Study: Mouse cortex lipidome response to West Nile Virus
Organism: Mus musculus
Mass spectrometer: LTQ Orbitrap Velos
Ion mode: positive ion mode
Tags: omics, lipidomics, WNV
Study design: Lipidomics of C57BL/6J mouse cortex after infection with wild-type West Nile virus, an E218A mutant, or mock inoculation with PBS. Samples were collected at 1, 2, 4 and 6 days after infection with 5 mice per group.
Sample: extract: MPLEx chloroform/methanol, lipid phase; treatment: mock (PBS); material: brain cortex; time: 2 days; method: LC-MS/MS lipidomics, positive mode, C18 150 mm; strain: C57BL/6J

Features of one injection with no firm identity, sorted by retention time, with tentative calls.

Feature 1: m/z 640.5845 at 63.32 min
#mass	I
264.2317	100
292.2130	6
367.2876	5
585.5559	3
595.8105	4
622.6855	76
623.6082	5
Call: Best ion formula, uncertain: C39H78NO5+.
Fragment ions: m/z 264.2317 C17H30NO+

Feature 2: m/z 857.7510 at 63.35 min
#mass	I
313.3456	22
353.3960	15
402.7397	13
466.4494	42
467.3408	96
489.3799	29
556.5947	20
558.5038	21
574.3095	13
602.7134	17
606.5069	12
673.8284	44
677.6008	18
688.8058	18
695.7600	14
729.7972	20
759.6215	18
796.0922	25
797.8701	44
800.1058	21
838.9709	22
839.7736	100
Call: Best ion formula, uncertain: C50H101N2O8+. This scan alone may not settle the call.

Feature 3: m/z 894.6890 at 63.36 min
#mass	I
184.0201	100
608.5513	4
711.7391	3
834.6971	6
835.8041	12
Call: Best ion formula, uncertain: C52H97NO8P+. This scan alone may not settle the call.
